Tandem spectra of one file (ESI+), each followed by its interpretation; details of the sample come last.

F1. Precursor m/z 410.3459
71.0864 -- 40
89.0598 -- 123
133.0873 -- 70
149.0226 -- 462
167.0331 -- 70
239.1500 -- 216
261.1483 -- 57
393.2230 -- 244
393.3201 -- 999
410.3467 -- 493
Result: Losses from the precursor: NH3 to 393.3201. Small ions: 89.0598 C4H9O2+. It comes off at 1.6 min.

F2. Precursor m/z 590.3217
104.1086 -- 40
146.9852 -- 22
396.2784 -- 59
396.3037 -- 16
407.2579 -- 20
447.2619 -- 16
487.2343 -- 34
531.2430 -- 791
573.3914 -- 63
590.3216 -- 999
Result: Tentative composition C30H50NNaO7P+. This scan alone may not settle the call. It comes off at 1.3 min.

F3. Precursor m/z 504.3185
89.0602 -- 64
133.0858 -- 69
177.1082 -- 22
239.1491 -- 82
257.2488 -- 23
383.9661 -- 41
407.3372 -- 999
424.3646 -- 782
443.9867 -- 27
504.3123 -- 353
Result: [M+NH4]+ of C22H46O9S; a weak lead is C12-alkyl-5-ethoxy-sulfate, CCCCCCCCCCCCOCCOCCOCCOCCOCCOS(=O)(=O)O or something close to it. It comes off at 1.0 min.
Peak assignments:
  89.0602 = C4H9O2+
  133.0858 = C6H13O3+
  239.1491 = C10H23O6+
  407.3372 = C22H47O6+ loss of H3NO3S
Possible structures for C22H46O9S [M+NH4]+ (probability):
  60% C12-alkyl-5-ethoxy-sulfate, CCCCCCCCCCCCOCCOCCOCCOCCOCCOS(=O)(=O)O
  40% none of these

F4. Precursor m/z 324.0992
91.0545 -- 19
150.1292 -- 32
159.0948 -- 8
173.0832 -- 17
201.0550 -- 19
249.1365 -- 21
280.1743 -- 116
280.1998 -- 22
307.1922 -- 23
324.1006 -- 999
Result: Composition C17H19KNO3+; not identified further. This ion alone may not settle the call. It comes off at 0.6 min.

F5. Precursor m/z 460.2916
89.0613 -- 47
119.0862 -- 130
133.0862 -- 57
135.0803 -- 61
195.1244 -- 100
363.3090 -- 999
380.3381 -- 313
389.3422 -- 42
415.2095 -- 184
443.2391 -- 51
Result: Losses from the precursor: SO3 to 380.3381. Small ions: 119.0862 C9H11+. It comes off at 0.9 min.

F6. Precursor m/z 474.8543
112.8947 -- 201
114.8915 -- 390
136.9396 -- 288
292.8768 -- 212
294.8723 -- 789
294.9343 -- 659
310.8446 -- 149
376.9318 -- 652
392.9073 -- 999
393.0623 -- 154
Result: Reads as inorganic or metal-containing ion. It comes off at 0.4 min.

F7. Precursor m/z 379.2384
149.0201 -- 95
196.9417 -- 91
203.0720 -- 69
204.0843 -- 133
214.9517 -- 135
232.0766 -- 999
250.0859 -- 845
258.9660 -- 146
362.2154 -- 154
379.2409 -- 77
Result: Losses from the precursor: NH3 to 362.2154. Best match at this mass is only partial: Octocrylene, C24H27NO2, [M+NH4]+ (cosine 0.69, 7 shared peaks). It comes off at 2.2 min.

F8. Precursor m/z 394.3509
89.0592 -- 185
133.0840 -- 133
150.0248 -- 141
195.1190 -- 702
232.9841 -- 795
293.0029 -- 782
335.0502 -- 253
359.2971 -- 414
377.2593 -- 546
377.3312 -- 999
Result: Tentative composition C21H48NO5+. The call may need more than this one scan. Some main peaks are unassigned, so the spectrum may be mixed. It comes off at 1.2 min.

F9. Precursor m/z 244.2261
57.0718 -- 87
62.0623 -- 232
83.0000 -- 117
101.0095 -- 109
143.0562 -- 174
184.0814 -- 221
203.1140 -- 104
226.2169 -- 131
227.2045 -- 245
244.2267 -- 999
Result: Composition C14H30NO2+; not identified further. It comes off at 1.1 min.

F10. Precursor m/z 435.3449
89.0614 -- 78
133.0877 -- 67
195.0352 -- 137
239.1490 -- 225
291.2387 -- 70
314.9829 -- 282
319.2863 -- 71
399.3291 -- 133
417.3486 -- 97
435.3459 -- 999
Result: Tentative composition C27H47O4+. It comes off at 2.6 min.

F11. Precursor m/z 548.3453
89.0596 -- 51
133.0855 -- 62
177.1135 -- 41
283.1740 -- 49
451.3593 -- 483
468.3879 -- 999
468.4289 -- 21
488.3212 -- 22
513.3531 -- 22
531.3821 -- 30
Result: Tentative composition C24H54NO10S+. It comes off at 1.1 min.

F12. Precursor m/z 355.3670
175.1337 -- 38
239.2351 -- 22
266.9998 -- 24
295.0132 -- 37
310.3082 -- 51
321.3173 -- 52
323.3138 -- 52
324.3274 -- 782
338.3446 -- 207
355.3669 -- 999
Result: Losses from the precursor: CH5N to 324.3274. Candidate ion formulas, none certain: C22H47N2O+, score 0.56. The first would be C22H46N2O as [M+H]+. If C22H47N2O+: peaks explained: 338.3446 C22H44NO+, 324.3274 C21H42NO+. It comes off at 3.3 min.

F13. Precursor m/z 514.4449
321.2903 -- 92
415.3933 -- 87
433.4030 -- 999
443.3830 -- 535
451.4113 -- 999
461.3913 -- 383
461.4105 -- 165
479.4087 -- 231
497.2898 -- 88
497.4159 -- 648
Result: Losses from the precursor: H2O + NH3 to 479.4087. It comes off at 2.2 min.

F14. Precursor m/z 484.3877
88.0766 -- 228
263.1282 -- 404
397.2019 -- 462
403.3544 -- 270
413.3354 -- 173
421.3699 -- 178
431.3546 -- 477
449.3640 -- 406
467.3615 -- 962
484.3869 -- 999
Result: Losses from the precursor: NH3 to 467.3615. Small ions: 88.0766 C4H10NO+. It comes off at 1.2 min.

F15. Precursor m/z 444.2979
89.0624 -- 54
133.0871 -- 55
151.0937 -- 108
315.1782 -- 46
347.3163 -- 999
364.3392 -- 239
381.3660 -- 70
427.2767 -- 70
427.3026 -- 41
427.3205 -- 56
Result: [M+NH4]+ of C20H42O7S; a weak lead is 2-[2-(2-tetradecoxyethoxy)ethoxy]ethyl hydrogen sulfate, CCCCCCCCCCCCCCOCCOCCOCCOS(=O)(=O)O or something close to it. It comes off at 1.5 min.
Peak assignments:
  133.0871 = C6H13O3+
  347.3163 = C20H43O4+ loss of H3NO3S
Possible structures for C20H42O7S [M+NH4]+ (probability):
  67% 2-[2-(2-tetradecoxyethoxy)ethoxy]ethyl hydrogen sulfate, CCCCCCCCCCCCCCOCCOCCOCCOS(=O)(=O)O
  33% none of these

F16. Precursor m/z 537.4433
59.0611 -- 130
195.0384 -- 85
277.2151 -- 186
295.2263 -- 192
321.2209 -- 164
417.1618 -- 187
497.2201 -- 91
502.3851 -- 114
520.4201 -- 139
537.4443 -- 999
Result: Losses from the precursor: NH3 to 520.4201. Small ions: 59.0611 C2H7N2+. It comes off at 2.6 min.

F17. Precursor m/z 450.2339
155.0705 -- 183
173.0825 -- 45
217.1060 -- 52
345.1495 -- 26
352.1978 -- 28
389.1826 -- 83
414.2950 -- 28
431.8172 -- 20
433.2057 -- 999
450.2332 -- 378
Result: Likely 1,4,7,14,17,20-hexaoxacyclohexacosane-8,13,21,26-tetrone, O=C1CCCCC(=O)OCCOCCOC(=O)CCCCC(=O)OCCOCCO1 (C20H32O10, [M+NH4]+). It comes off at 0.4 min.
Peak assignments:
  155.0705 = C8H11O3+
  389.1826 = C18H29O9+ loss of C2H7NO
  433.2057 = C20H33O10+ loss of NH3
  450.2332 = C20H36NO10+ (precursor)
Possible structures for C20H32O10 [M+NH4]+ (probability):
  74% 1,4,7,14,17,20-hexaoxacyclohexacosane-8,13,21,26-tetrone, O=C1CCCCC(=O)OCCOCCOC(=O)CCCCC(=O)OCCOCCO1
  26% none of these

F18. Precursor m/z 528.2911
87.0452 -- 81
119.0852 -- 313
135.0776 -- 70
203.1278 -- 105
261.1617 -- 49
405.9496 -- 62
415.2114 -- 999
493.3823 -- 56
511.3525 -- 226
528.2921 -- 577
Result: Small ions: 119.0852 C9H11+, 87.0452 C4H7O2+. It comes off at 0.6 min.

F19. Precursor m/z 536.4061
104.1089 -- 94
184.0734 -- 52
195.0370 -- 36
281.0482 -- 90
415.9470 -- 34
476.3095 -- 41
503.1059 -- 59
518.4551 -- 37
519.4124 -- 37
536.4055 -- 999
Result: Tentative composition C28H59NO6P+. It comes off at 3.0 min.

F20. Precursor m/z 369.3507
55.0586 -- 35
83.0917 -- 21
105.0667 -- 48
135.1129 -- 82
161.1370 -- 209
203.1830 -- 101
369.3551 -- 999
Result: Tentative composition C27H45+. This scan alone may not settle the call. It comes off at 3.1 min.

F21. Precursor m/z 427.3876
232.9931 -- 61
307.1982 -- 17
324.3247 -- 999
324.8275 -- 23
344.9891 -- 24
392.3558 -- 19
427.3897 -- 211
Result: Tentative composition C25H51N2O3+. It comes off at 2.4 min.
Peak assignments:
  324.3247 = C21H42NO+
  427.3897 = C25H51N2O3+ (precursor)
Possible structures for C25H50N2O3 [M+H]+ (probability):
  42% carboxymethyl-dimethyl-[3-(octadecanoylamino)propyl]azanium, CCCCCCCCCCCCCCCCCC(=O)NCCC[N+](C)(C)CC(=O)[O-]
  10% CC(C)CCCCCCCCCCCCCCC(=O)NCCC[N+](C)(C)CC(=O)[O-]
  3% CC(C)CCCCCCCCCCCCCCC(=O)NCCC[N+]1([O-])CCOCC1
  45% none of these

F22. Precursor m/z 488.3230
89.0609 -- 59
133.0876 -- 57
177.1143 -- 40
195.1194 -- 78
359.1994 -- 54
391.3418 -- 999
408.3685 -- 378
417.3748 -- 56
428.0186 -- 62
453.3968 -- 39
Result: [M+NH4]+ of C22H46O8S; a weak lead is CCCCCCCCCCCCCCOCCOCCOCCOCCOS(=O)(=O)O or something close to it. It comes off at 1.4 min.
Peak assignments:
  89.0609 = C4H9O2+
  195.1194 = C12H19S+
  391.3418 = C22H47O5+ loss of H3NO3S

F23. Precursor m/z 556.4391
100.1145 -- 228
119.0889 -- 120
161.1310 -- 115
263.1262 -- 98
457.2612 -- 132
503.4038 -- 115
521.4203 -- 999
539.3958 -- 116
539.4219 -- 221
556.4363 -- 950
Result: Tentative composition C28H62NO9+. The call may need more than this one scan. It comes off at 1.0 min.

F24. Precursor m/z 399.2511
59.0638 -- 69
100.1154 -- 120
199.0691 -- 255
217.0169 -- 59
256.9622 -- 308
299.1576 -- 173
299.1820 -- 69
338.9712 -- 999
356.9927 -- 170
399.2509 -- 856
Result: Tentative composition C18H40O7P+. It comes off at 2.4 min.

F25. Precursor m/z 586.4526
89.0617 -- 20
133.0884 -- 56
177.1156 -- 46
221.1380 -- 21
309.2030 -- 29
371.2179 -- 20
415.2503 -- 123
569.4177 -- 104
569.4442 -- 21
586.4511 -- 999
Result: Composition C29H64NO10+; not identified further. It comes off at 1.4 min.

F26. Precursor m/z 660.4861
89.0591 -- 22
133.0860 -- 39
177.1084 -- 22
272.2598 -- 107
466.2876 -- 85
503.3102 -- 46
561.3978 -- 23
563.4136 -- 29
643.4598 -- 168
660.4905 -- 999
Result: Tentative composition C32H70NO12+. The call may need more than this one scan. It comes off at 1.0 min.
Peak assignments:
  89.0591 = C4H9O2+
  133.0860 = C6H13O3+
  272.2598 = C16H34NO2+
  503.3102 = C22H47O12+
  561.3978 = C30H57O9+ loss of C2H13NO3
  563.4136 = C30H59O9+ loss of C2H11NO3
  643.4598 = C32H67O12+ loss of NH3
  660.4905 = C32H70NO12+ (precursor)

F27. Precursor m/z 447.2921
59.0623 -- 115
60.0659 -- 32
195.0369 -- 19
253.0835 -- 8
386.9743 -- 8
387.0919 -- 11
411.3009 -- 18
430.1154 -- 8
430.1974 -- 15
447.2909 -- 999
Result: Composition C21H44NaO8+; not identified further. This ion alone may not settle the call. It comes off at 0.5 min.

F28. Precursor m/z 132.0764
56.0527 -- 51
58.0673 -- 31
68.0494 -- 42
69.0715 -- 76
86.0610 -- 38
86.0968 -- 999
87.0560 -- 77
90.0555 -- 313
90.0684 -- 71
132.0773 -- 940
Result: Composition C4H10N3O2+; not identified further. It comes off at 0.4 min.

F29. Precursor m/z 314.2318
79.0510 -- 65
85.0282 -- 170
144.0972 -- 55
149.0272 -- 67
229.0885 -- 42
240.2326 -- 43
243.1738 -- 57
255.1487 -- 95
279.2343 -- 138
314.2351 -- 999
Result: Tentative composition C17H32NO4+. This scan alone may not settle the call. It comes off at 0.5 min.

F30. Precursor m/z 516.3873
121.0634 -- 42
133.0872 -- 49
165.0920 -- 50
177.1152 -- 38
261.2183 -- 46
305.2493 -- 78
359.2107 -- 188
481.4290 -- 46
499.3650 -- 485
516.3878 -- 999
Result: C28H54NO7+; most likely C28H50O7 as [M+NH4]+. No structure assigned. This scan alone may not settle the call. It comes off at 1.8 min.
Peak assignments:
  165.0920 = C10H13O2+
  499.3650 = C28H51O7+ loss of NH3
  516.3878 = C28H54NO7+ (precursor)

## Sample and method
Organism or sample type: Homo sapiens
Material: fasted plasma
Clinical group: healthy control
Method: positive mode QTOF
Study: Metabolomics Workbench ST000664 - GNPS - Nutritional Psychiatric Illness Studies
